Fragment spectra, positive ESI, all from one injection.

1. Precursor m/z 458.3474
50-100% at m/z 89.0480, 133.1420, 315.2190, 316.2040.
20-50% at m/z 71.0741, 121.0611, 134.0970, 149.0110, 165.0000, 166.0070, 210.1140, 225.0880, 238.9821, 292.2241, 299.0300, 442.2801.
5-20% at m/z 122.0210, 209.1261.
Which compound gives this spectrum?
Composition C25H48NO6+; not identified further. A better scan would help confirm this. Some main peaks are unassigned, so the spectrum may be mixed. Observed at 15.5 min.

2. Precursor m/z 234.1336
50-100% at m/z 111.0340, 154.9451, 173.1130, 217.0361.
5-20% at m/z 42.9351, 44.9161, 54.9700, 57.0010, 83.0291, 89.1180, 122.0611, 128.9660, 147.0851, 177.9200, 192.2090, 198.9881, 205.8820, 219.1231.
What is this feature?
Best ion formula, uncertain: C10H20NO5+. Some main peaks are unassigned, so the spectrum may be mixed. Observed at 15.5 min.

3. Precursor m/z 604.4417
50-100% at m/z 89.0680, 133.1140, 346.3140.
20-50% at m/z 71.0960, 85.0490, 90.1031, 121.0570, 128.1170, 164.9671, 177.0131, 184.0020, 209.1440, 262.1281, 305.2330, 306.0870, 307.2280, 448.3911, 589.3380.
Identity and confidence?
Best ion formula, uncertain: C32H62NO9+. A better scan would help confirm this. Observed at 15.5 min.

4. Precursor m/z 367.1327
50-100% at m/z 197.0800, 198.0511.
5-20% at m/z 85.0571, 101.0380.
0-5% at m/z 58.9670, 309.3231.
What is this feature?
Candidate ion formulas, none certain: C17H23N2O5S+ (65% of fragment height). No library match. Observed at 15.5 min.

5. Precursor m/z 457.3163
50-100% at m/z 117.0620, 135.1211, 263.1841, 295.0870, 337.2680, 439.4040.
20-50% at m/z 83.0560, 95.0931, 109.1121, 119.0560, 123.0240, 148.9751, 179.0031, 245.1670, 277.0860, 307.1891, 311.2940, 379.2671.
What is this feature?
Precursor loses C6H6 to 379.2671. No formula scored well. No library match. Observed at 15.5 min.

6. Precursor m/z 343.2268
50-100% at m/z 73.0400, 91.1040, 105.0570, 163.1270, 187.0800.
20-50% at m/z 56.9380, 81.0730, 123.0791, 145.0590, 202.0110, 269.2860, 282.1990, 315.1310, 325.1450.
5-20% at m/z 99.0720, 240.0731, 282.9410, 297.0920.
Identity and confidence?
Best ion formula, uncertain: C22H31O3+. Observed at 15.5 min.

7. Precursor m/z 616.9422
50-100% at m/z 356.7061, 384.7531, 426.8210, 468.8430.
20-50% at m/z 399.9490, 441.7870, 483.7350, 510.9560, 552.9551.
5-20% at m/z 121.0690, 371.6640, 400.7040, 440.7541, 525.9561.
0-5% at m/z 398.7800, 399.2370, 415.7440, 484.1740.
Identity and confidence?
Reads as inorganic or metal-containing ion. (p = 0.65). Observed at 15.5 min.

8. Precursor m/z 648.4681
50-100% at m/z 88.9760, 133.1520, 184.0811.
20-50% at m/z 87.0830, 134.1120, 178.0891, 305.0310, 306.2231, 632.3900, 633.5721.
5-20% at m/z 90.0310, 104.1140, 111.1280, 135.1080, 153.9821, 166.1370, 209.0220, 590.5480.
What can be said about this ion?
Composition C34H66NO10+; not identified further. A better scan would help confirm this. Some main peaks are unassigned, so the spectrum may be mixed. Observed at 15.5 min.

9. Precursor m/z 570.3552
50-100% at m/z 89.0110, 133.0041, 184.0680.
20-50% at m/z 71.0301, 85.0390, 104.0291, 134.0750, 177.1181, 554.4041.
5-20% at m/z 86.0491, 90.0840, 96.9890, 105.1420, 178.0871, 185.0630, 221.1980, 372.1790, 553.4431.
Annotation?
Composition C30H53NO7P+; not identified further. A better scan would help confirm this. Some main peaks are unassigned, so the spectrum may be mixed. Observed at 15.5 min.

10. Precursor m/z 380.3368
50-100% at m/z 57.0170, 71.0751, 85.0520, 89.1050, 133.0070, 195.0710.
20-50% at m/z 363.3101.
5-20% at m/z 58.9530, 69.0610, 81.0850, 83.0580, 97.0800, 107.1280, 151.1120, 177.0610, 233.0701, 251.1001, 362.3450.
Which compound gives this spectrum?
Composition C20H46NO5+; not identified further. A better scan would help confirm this. Some main peaks are unassigned, so the spectrum may be mixed. Observed at 15.5 min.

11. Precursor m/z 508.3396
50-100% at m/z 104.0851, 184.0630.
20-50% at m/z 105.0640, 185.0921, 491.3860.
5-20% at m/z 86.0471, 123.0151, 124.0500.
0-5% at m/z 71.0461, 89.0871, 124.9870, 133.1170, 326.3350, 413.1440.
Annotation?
Composition C25H51NO7P+; not identified further. A better scan would help confirm this. Observed at 15.5 min.

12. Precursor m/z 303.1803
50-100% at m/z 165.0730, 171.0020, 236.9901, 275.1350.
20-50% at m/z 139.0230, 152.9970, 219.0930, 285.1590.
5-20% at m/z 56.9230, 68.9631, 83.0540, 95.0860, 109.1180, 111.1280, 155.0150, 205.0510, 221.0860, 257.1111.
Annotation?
Best ion formula, uncertain: C15H27O6+. Another ion of the same compound would help confirm this. Some main peaks are unassigned, so the spectrum may be mixed. Observed at 15.5 min.

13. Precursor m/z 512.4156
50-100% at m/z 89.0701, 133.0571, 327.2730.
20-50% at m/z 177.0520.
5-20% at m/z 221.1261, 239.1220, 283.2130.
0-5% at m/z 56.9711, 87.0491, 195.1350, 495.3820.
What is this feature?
Composition C26H58NO8+; not identified further. A better scan would help confirm this. Observed at 15.5 min.

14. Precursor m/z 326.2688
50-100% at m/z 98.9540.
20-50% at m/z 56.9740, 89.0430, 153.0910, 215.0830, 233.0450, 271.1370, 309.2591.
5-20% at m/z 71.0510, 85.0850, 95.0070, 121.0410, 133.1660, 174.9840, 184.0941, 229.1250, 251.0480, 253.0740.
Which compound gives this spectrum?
Best ion formula, uncertain: C19H36NO3+. Some main peaks are unassigned, so the spectrum may be mixed. Observed at 15.5 min.

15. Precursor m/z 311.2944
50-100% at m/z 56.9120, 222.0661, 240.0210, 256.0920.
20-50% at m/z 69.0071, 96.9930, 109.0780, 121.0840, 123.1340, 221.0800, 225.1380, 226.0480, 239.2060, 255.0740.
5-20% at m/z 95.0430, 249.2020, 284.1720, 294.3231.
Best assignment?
Best ion formula, uncertain: C20H39O2+. Some main peaks are unassigned, so the spectrum may be mixed. Observed at 15.5 min.

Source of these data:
Sample origin: Homo sapiens
Acquired on: Orbitrap Eclipse
Preparation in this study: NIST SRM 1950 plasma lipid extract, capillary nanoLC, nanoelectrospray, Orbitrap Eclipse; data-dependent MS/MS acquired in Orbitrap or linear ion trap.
Method: MS/MS in quadrupole linear ion trap
Material: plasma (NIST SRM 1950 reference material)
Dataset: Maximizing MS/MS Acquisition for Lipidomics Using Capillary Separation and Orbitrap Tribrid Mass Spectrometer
